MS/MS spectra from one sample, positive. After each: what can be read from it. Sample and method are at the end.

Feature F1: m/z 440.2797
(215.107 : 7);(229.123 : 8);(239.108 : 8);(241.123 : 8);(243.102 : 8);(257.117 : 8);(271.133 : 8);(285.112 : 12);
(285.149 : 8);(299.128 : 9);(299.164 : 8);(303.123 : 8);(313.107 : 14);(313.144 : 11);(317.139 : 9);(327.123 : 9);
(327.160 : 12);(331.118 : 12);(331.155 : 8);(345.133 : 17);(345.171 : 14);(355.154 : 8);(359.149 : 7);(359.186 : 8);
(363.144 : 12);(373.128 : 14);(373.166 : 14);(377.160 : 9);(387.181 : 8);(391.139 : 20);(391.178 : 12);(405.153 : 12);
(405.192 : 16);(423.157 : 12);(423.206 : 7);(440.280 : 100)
Best ion formula, uncertain: C27H38NO4+. This scan alone may not settle the call. Some main peaks are unassigned, so the spectrum may be mixed. Retention 7.0 min.

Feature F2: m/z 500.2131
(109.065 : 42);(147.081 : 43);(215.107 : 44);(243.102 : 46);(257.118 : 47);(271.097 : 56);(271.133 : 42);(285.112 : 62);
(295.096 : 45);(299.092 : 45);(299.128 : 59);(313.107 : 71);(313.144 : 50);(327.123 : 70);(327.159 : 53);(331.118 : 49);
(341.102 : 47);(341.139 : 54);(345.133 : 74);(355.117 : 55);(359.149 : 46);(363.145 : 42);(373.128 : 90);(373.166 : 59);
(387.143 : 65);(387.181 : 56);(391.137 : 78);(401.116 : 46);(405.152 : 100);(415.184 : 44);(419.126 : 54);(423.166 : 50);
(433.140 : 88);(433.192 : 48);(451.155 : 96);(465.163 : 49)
Composition C23H34NO11+; not identified further. Retention 7.1 min.

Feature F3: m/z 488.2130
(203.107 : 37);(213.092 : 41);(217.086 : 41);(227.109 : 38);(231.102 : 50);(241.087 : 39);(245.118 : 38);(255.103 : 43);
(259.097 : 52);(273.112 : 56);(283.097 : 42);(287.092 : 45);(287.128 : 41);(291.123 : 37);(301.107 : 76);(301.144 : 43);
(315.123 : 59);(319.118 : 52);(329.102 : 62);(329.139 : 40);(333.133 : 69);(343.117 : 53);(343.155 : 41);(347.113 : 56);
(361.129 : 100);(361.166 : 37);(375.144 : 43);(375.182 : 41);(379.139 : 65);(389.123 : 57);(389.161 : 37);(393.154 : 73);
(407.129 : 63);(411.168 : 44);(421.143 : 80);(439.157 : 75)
Best ion formula, uncertain: C22H34NO11+. (p = 0.78). Retention 7.1 min.
Fragment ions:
393.154 C20H25O8+ (loss of C2H9NO3)
389.161 C21H25O7+ (loss of CH9NO4)
389.123 C20H21O8+ (loss of C2H13NO3)
379.139 C19H23O8+
375.182 C21H27O6+
375.144 C20H23O7+
361.166 C20H25O6+
361.129 C19H21O7+
343.155 C20H23O5+
343.117 C19H19O6+
329.139 C19H21O5+
291.123 C16H19O5+
259.097 C15H15O4+
245.118 C15H17O3+
241.087 C15H13O3+
231.102 C14H15O3+
217.086 C13H13O3+
213.092 C14H13O2+
203.107 C13H15O2+

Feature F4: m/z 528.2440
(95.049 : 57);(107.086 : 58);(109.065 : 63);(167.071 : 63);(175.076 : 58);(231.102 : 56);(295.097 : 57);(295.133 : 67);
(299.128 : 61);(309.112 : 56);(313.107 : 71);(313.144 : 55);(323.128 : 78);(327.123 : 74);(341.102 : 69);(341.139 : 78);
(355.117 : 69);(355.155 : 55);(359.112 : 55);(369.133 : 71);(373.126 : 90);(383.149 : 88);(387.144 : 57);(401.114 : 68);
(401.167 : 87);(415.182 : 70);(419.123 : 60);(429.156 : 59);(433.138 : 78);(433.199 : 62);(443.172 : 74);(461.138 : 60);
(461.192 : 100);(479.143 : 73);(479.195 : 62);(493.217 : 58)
Best ion formula, uncertain: C25H38NO11+. Some main peaks are unassigned, so the spectrum may be mixed. Retention 7.1 min.

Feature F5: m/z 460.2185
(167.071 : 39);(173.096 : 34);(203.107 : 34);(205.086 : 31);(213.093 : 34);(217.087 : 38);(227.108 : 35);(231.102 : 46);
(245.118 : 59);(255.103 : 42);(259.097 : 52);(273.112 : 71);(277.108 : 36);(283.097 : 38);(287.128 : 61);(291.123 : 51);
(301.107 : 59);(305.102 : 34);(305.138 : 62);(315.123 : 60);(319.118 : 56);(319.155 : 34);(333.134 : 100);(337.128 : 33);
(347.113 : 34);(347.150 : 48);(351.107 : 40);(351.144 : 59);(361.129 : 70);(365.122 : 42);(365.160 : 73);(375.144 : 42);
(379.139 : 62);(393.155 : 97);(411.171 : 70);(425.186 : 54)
Likely formula C21H30O10 ([M+NH4]+, ion C21H34NO10+). (p = 0.90). Retention 7.1 min.
Fragment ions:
393.155 C20H25O8+ (loss of CH9NO2)
379.139 C19H23O8+ (loss of C2H11NO2)
375.144 C20H23O7+ (loss of CH11NO3)
365.160 C19H25O7+ (loss of C2H9NO3)
361.129 C19H21O7+ (loss of C2H13NO3)
351.144 C18H23O7+
347.150 C19H23O6+
347.113 C18H19O7+
333.134 C18H21O6+
319.155 C18H23O5+
315.123 C18H19O5+
245.118 C15H17O3+
231.102 C14H15O3+
217.087 C13H13O3+
205.086 C12H13O3+
203.107 C13H15O2+
173.096 C12H13O+
167.071 C9H11O3+

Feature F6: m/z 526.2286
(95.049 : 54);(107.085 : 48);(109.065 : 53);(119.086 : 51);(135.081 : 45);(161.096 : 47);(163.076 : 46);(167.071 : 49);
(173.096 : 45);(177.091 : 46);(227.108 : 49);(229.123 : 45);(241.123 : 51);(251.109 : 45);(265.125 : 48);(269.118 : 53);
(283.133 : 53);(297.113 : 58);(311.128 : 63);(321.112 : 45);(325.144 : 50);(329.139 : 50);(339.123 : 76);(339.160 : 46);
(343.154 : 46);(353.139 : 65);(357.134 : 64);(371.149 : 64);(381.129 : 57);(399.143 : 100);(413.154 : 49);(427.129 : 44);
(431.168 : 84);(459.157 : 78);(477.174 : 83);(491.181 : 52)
Best ion formula, uncertain: C25H36NO11+. This scan alone may not settle the call. Retention 7.4 min.

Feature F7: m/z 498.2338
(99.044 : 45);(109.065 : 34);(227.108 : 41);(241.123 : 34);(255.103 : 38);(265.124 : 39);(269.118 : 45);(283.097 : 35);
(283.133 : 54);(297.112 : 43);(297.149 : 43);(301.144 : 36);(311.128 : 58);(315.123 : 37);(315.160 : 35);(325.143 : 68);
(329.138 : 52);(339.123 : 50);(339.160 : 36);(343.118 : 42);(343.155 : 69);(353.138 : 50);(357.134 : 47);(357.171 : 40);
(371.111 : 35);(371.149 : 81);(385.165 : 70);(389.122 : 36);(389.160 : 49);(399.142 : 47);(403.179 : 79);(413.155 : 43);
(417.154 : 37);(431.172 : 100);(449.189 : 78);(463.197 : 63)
Likely formula C24H32O10 ([M+NH4]+, ion C24H36NO10+). Retention 7.4 min.

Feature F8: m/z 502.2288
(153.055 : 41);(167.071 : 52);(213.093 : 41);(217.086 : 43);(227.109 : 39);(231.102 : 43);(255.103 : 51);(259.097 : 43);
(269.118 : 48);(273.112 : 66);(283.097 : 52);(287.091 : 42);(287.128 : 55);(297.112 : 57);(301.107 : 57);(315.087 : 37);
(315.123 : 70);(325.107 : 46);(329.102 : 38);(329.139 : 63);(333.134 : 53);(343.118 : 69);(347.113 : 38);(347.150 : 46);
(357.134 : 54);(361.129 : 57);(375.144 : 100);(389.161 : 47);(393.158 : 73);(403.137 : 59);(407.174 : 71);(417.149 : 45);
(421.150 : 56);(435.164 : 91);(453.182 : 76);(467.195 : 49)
Likely calcium adduct ion: CaC18H39N4O8Na+. (p = 0.50). Retention 7.4 min.

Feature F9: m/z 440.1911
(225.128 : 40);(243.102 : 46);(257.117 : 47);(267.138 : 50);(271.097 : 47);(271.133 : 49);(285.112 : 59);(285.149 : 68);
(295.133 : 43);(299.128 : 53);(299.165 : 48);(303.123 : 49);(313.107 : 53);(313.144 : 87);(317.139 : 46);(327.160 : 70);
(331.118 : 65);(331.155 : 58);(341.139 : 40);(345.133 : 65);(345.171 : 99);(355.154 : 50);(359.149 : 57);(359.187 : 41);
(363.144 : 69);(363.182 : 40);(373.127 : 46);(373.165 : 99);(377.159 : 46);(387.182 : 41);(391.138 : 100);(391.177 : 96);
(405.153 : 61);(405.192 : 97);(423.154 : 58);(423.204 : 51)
Likely formula C21H26O9 ([M+NH4]+, ion C21H30NO9+). (p = 0.98). Retention 7.5 min.
Fragment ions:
377.159 C20H25O7+ (loss of CH5NO2)
363.182 C20H27O6+ (loss of CH3NO3)
363.144 C19H23O7+ (loss of C2H7NO2)
359.149 C20H23O6+ (loss of CH7NO3)
345.171 C20H25O5+ (loss of CH5NO4)
345.133 C19H21O6+ (loss of C2H9NO3)
341.139 C20H21O5+ (loss of CH9NO4)
331.155 C19H23O5+
331.118 C18H19O6+
327.160 C20H23O4+
317.139 C18H21O5+
313.144 C19H21O4+
313.107 C18H17O5+
303.123 C17H19O5+
299.165 C19H23O3+
299.128 C18H19O4+
295.133 C19H19O3+
285.149 C18H21O3+
271.133 C17H19O3+
267.138 C18H19O2+
257.117 C16H17O3+
243.102 C15H15O3+
225.128 C16H17O+

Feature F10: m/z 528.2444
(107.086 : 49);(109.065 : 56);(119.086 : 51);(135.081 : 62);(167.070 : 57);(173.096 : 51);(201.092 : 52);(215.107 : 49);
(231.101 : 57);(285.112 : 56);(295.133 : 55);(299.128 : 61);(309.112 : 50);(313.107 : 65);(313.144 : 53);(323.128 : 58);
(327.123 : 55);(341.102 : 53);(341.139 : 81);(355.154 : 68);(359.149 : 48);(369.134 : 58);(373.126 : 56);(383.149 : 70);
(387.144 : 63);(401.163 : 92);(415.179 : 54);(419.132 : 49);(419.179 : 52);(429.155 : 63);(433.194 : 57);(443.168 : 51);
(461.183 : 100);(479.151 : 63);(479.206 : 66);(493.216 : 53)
Best ion formula, uncertain: C25H38NO11+. Retention 7.5 min.

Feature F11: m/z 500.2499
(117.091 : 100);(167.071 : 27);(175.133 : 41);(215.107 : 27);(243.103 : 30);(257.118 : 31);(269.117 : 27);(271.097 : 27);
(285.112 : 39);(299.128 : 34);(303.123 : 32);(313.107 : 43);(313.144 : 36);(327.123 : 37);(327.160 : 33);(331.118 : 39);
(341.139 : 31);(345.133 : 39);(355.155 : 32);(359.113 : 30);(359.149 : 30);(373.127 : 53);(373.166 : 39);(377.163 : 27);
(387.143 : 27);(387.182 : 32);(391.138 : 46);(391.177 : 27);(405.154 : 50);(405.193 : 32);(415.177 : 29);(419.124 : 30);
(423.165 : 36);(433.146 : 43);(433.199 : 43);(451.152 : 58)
Best ion formula, uncertain: C24H38NO10+. This scan alone may not settle the call. Some main peaks are unassigned, so the spectrum may be mixed. Retention 7.5 min.

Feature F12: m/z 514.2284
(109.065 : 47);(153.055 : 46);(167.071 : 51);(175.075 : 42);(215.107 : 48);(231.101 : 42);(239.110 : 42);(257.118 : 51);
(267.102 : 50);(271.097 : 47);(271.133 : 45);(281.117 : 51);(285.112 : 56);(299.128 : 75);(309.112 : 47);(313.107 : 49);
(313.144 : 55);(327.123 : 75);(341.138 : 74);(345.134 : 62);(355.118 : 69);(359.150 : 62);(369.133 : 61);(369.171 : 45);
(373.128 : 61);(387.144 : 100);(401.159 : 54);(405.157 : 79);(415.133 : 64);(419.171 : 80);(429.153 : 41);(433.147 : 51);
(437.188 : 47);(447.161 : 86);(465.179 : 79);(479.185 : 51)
Best ion formula, uncertain: C24H36NO11+. Retention 7.6 min.

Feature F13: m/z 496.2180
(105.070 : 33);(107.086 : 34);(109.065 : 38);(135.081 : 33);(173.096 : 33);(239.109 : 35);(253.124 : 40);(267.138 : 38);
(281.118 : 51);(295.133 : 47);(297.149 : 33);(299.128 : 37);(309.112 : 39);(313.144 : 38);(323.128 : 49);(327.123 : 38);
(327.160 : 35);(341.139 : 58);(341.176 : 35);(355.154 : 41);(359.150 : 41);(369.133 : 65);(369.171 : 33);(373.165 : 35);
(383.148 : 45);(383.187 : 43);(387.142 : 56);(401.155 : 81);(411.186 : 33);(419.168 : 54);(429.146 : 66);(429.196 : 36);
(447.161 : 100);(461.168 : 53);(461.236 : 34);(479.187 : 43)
Likely formula C24H30O10 ([M+NH4]+, ion C24H34NO10+). Retention 7.6 min.

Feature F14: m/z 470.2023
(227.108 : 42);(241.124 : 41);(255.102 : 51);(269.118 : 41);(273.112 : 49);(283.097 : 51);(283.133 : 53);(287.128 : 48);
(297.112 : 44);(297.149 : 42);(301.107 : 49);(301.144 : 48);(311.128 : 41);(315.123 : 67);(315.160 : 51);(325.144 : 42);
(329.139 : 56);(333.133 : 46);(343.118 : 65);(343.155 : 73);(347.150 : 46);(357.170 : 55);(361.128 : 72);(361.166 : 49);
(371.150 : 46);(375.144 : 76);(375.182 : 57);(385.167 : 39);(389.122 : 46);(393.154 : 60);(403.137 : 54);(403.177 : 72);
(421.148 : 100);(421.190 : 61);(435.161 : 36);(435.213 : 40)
Likely formula C22H28O10 ([M+NH4]+, ion C22H32NO10+). (p = 0.96). Retention 7.6 min.
Fragment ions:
393.154 C20H25O8+ (loss of C2H7NO2)
375.144 C20H23O7+ (loss of C2H9NO3)
371.150 C21H23O6+ (loss of CH9NO4)
361.166 C20H25O6+
361.128 C19H21O7+
357.170 C21H25O5+
347.150 C19H23O6+
343.155 C20H23O5+
343.118 C19H19O6+
333.133 C18H21O6+
329.139 C19H21O5+
325.144 C20H21O4+
315.160 C19H23O4+
311.128 C19H19O4+
301.144 C18H21O4+
297.149 C19H21O3+
287.128 C17H19O4+
273.112 C16H17O4+
255.102 C16H15O3+
241.124 C16H17O2+
227.108 C15H15O2+

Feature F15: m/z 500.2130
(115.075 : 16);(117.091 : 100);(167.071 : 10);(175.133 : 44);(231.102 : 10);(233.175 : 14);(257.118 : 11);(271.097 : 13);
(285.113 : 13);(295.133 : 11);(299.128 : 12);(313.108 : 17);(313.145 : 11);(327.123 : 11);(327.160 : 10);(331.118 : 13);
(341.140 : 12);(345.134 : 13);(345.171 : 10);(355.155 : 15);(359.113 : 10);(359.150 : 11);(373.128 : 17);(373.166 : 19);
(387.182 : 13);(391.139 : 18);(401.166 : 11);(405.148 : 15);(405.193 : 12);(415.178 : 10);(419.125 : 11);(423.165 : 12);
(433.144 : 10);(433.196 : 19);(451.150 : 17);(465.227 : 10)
Best ion formula, uncertain: C23H34NO11+. This spectrum alone may not be enough to confirm it. (p = 0.72). Retention 7.6 min.
Fragment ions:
423.165 C21H27O9+ (loss of C2H7NO2)
391.139 C20H23O8+
373.128 C20H21O7+
359.150 C20H23O6+
355.155 C21H23O5+
341.140 C20H21O5+
327.160 C20H23O4+
271.097 C16H15O4+
257.118 C16H17O3+
233.175 C12H25O4+
231.102 C14H15O3+
175.133 C9H19O3+
167.071 C9H11O3+
117.091 C6H13O2+
115.075 C6H11O2+

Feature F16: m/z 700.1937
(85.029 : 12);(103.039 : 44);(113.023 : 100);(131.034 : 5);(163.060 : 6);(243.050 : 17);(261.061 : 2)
Likely formula C26H34O21 ([M+NH4]+, ion C26H38NO21+). (p = 0.89). Retention 7.7 min.
Fragment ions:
243.050 C10H11O7+
163.060 C6H11O5+
131.034 C5H7O4+
113.023 C5H5O3+
103.039 C4H7O3+
85.029 C4H5O2+

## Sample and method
Source given for the study: Ocean Environmental Samples
MS platform: Q Exactive
Method: Q Exactive
Setting: ocean, CCE P2107 cruise
Project: 220420 CCEP2107JA EnvMetabOrbi
Keywords: Ocean
